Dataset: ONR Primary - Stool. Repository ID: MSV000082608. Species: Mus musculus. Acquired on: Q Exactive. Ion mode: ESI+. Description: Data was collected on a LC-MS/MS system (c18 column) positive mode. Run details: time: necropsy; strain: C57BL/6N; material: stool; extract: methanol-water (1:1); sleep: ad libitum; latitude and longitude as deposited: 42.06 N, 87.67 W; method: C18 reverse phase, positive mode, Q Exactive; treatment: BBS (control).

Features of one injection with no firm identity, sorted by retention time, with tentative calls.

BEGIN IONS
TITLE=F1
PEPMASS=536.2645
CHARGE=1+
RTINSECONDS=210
70.065 5 C4H8N+
86.096 4 C5H12N+
148.004 67
336.933 5
343.397 5
385.304 5
393.239 10
411.251 100 C24H36NaO4+
412.254 6
536.266 24 C26H43NNaO7S+ (precursor)
END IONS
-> [M+Na]+ of C26H43NO7S; probably CC(CCC(=O)NCCS(=O)(=O)O)C1CCC2C3C(O)CC4CC(=O)CCC4(C)C3CC(O)C12C or a near isomer. Class: Steroids and steroid derivatives. (p = 0.77).
Possible structures for C26H43NO7S [M+Na]+ (probability): CC(CCC(=O)NCCS(=O)(=O)O)C1CCC2C3C(O)CC4CC(=O)CCC4(C)C3CC(O)C12C 29%; something else 71%

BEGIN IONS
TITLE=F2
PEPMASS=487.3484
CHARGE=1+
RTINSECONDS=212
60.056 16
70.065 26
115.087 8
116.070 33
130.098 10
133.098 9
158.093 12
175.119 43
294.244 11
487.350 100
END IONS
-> Formula candidates: C24H47N4O6+, score 0.20. By mass alone: 133.098 C5H13N2O2+, 130.098 C5H12N3O+, 116.070 C5H10NO2+, 115.087 C5H11N2O+, 70.065 C4H8N+. Commonly read as 70.065 (proline immonium), though other structures fit.

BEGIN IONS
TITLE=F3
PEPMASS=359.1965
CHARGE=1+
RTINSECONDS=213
168.081 8 C12H10N+
180.081 8 C13H10N+
286.180 9 C18H24NO2+
296.163 7 C19H22NO2+
298.179 8 C19H24NO2+
315.206 7 C19H27N2O2+
324.159 38 C20H22NO3+
342.170 100 C20H24NO4+
343.173 10
359.196 12 C20H27N2O4+ (precursor)
END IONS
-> Likely formula C20H26N2O4 ([M+H]+, ion C20H27N2O4+). (p = 0.90).
Possible structures for C20H26N2O4 [M+H]+ (probability): O=C(O)CCCCCCCC1NC(C(=O)O)Cc2c1[nH]c1ccccc21 (in silico) 17%; something else 83%

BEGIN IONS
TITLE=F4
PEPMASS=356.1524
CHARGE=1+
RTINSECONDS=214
84.081 9 C5H10N+
105.070 5 C8H9+
143.085 4 C11H11+
157.101 5 C12H13+
185.132 10 C14H17+
213.127 100 C15H17O+
214.131 4
229.122 20 C15H17O2+
230.126 29
231.138 71 C15H19O2+
END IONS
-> Ion formula probably C17H26NO5S+. This scan alone may not settle the call. (p = 0.69)

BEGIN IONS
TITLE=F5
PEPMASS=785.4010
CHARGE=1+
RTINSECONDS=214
70.065 5 C4H8N+
84.081 23 C5H10N+
132.084 100 C6H14NS+
213.123 14
260.142 5
288.137 20
387.206 18
573.282 5
END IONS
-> Likely formula C38H56N8O8S ([M+H]+, ion C38H57N8O8S+). (p = 0.78).
Possible structures for C38H56N8O8S [M+H]+ (probability): CSCCC(C(=O)NC(CCC(N)=O)C(=O)NC(C(=O)NC(Cc1c[nH]c2ccccc12)C(=O)N1CCCC1C(=O)N1CCCC1C(=O)O)C(C)C)N(C)C (in silico) 10%; something else 90%

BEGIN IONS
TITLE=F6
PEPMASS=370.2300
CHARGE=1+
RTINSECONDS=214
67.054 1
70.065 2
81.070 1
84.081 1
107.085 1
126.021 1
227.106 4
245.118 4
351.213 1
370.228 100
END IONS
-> By mass alone: 107.085 C8H11+, 84.081 C5H10N+, 81.070 C6H9+, 70.065 C4H8N+, 67.054 C5H7+. Commonly read as 84.081 (lysine or pipecolate immonium), 70.065 (proline immonium), though other structures fit.

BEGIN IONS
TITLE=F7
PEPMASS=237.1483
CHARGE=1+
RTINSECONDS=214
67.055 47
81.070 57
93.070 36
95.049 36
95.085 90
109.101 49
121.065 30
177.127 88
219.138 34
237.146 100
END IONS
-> Neutral losses: H2O to 219.138, C2H4O2 to 177.127. By mass alone: 121.065 C8H9O+, 109.101 C8H13+, 95.085 C7H11+, 95.049 C6H7O+, 93.070 C7H9+, 81.070 C6H9+, 67.055 C5H7+.

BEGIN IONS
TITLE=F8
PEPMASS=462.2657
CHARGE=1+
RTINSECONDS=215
126.022 100 C2H8NO3S+
159.117 19 C12H15+
199.148 22 C15H19+
208.064 25 C7H14NO4S+
209.132 40 C16H17+
213.163 17 C16H21+
227.143 31 C16H19O+
319.241 39 C24H31+
337.252 67 C24H33O+
462.267 52 C26H40NO4S+ (precursor)
END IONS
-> Ion formula probably C26H40NO4S+. Possibly formed in the source. (p = 0.64)

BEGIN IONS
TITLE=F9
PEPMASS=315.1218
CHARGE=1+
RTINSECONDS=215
107.049 36 C7H7O+
123.044 17 C7H7O2+
133.065 100 C9H9O+
145.064 7 C10H9O+
149.060 57 C9H9O2+
161.060 7 C10H9O2+
165.055 8 C9H9O3+
279.101 18 C18H15O3+
297.076 7
297.112 23 C18H17O4+
END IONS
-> [M+H]+ of C18H18O5; a weak lead is 6-Hydroxyenterolactone, O=C1OCC(Cc2cccc(O)c2)C1Cc1cc(O)ccc1O or something close to it. Class: Furanoid lignans. (p = 0.52).
Possible structures for C18H18O5 [M+H]+ (probability): 5-Hydroxyenterolactone, O=C1OCC(Cc2cccc(O)c2)C1Cc1cc(O)cc(O)c1 26%; 4'-Hydroxyenterolactone, O=C1OCC(Cc2ccc(O)c(O)c2)C1Cc1cccc(O)c1 10%; 4-Hydroxyenterolactone, O=C1OCC(Cc2cccc(O)c2)C1Cc1ccc(O)c(O)c1 8%; 6'-Hydroxyenterolactone, O=C1OCC(Cc2cc(O)ccc2O)C1Cc1cccc(O)c1 4%; 6-Hydroxyenterolactone, O=C1OCC(Cc2cccc(O)c2)C1Cc1cc(O)ccc1O 4%; something else 48%

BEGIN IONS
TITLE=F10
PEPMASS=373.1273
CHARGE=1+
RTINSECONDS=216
95.086 7 C7H11+
126.022 7
170.060 6
230.157 13
247.169 7
271.097 13 C16H15O4+
281.080 28 C17H13O4+
313.106 91 C18H17O5+
355.117 100 C20H19O6+
356.120 5
END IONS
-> Likely formula C20H20O7 ([M+H]+, ion C20H21O7+). (p = 0.84)

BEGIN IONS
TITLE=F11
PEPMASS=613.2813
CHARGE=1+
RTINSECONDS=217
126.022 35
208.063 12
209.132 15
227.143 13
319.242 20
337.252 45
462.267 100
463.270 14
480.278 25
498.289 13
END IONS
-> Composition C26H49N2O10S2+; not identified further.

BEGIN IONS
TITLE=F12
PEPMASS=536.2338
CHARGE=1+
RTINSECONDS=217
86.097 1 C5H12N+
131.087 1
148.004 1
333.751 1
345.165 1 C15H25N2O7+
464.269 4
465.268 1
500.213 10 C24H30N5O7+
518.224 9 C24H32N5O8+
536.235 100 C24H34N5O9+ (precursor)
END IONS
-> Ion formula probably C24H34N5O9+. (p = 0.66).
Possible structures for C24H33N5O9 [M+H]+ (probability): Cc1cc2nc3c(=O)n(CCCCCCC(=O)O)c(=O)[nH]c3nc2cc1NCC(O)C(O)C(O)C(O)CO 6%; Cc1cc2nc3c(=O)[nH]c(=O)nc-3n(CCCCCCC(=O)O)c2cc1NCC(O)C(O)C(O)C(O)CO 5%; something else 89%

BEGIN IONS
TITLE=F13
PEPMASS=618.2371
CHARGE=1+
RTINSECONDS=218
70.065 11 C4H8N+
124.075 10 C7H10NO+
148.004 100
148.075 11 C9H10NO+
305.149 53
395.257 26
464.004 7
502.261 13
520.271 11 C26H43NNaO6S+
601.262 9
END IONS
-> [M+Na]+ of C26H45NO10S2; a weak lead is CC(CCC(=O)NCCS(=O)(=O)O)C1CCC2C3C(OS(=O)(=O)O)C(O)C4CC(O)CCC4(C)C3CCC12C or something close to it. Class: Steroids and steroid derivatives. (p = 0.51)

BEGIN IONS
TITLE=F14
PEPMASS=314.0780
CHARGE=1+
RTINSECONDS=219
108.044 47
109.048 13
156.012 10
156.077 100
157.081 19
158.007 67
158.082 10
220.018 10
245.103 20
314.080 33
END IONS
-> By mass alone: 156.077 C6H10N3O2+, 108.044 C6H6NO+.

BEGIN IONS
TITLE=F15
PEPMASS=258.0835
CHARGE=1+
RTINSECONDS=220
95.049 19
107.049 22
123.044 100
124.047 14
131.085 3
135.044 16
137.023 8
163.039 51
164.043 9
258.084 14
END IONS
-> By mass alone: 123.044 C7H7O2+, 107.049 C7H7O+, 95.049 C6H7O+.
